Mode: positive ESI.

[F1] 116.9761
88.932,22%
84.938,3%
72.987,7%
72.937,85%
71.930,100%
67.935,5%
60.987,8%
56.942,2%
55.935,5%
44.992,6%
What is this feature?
Likely inorganic or metal-containing ion.

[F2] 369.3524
369.352,95% (C27H45+ precursor)
243.210,23% (C18H27+)
175.148,21% (C13H19+)
161.134,61%
149.131,38% (C11H17+)
147.116,100% (C11H15+)
135.116,32% (C10H15+)
109.101,41% (C8H13+)
107.086,27%
97.102,23% (C7H13+)
95.085,57% (C7H11+)
81.070,38% (C6H9+)
71.086,38% (C5H11+)
57.071,26%
Annotation?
[M+H-2H2O]+ of C27H48O2; a weak lead is 5-beta-cholestan-3-beta,6-beta-diol, CC(C)CCCC(C)C1CCC2C3CC(O)C4CC(O)CCC4(C)C3CCC12C or something close to it. Class: Steroids and steroid derivatives.
Ranked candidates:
  30% Cholesterol, CC(C)CCCC(C)C1CCC2C3CC=C4CC(O)CCC4(C)C3CCC12C as [M+H-H2O]+
  5% 5-beta-cholestan-3-beta,6-beta-diol, CC(C)CCCC(C)C1CCC2C3CC(O)C4CC(O)CCC4(C)C3CCC12C as [M+H-2H2O]+
  65% other

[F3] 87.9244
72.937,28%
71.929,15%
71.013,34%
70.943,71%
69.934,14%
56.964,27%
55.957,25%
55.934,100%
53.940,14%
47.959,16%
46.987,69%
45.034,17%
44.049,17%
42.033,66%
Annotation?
Likely inorganic or metal-containing ion.

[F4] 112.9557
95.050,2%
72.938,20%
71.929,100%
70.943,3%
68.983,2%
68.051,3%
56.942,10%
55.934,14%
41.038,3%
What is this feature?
Likely inorganic or metal-containing ion.

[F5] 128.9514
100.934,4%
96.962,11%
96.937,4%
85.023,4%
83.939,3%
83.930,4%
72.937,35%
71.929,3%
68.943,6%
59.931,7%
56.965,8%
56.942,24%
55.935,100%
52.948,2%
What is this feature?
Likely inorganic or metal-containing ion.

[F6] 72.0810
72.081,41% (C4H10N+ precursor)
70.065,15%
57.058,100%
56.382,2%
56.160,3%
56.050,70% (C3H6N+ loss of CH4)
55.957,32%
55.935,76%
55.054,21% (C4H7+ loss of NH3)
53.038,5%
44.165,4%
44.150,3%
44.050,36% (C2H6N+ loss of C2H4)
42.034,66% (C2H4N+ loss of C2H6)
What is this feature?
Composition C4H10N+; not identified further. Possibly formed in the source.

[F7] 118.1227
118.123,5% (C6H16NO+ precursor)
100.112,9% (C6H14N+ loss of H2O)
91.054,5%
85.937,5%
73.937,5%
72.937,63%
72.081,27% (C4H10N+ loss of C2H6O)
71.929,30%
67.935,4%
59.073,87%
58.065,100% (C3H8N+ loss of C3H8O)
55.935,6%
45.034,7% (C2H5O+ loss of C4H11N)
44.050,25% (C2H6N+ loss of C4H10O)
Best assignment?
Likely N,N-Diethylethanolamine, CCN(CC)CCO (C6H15NO, [M+H]+). Class: Organonitrogen compounds.
Ranked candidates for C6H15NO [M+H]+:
  83% N,N-Diethylethanolamine, CCN(CC)CCO
  17% other

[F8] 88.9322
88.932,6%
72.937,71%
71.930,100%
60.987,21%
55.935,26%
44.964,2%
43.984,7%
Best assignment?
Likely inorganic or metal-containing ion.

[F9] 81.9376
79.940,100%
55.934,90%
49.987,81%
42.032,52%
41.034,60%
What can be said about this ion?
Likely inorganic or metal-containing ion.

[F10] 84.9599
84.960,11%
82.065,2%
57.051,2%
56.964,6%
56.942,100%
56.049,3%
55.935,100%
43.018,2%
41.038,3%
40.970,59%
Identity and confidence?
Likely inorganic or metal-containing ion.

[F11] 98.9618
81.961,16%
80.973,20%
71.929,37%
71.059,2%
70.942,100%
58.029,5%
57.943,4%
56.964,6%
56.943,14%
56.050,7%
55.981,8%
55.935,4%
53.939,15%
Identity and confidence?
Likely inorganic or metal-containing ion.

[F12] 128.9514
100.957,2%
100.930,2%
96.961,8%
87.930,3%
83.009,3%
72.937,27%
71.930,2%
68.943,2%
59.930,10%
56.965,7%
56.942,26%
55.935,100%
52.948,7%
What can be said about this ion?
Likely inorganic or metal-containing ion.

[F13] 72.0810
72.081,46% (C4H10N+ precursor)
70.066,31%
57.057,70%
56.051,34%
55.935,100%
55.874,3%
55.054,12% (C4H7+ loss of NH3)
44.050,16% (C2H6N+ loss of C2H4)
43.952,14%
43.041,9%
42.034,88% (C2H4N+ loss of C2H6)
40.202,3%
Which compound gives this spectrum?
Composition C4H10N+; not identified further. Possibly formed in the source.

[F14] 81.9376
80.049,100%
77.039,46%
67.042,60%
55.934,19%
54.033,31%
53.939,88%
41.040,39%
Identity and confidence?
Unassigned.

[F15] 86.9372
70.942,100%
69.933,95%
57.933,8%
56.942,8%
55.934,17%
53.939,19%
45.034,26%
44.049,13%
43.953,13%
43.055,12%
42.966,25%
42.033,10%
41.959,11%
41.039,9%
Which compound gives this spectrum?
Unknown.

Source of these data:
Organism: Homo sapiens
MS platform: 6545 Q-TOF LC/MS
Dose: 25 uL injection
Project: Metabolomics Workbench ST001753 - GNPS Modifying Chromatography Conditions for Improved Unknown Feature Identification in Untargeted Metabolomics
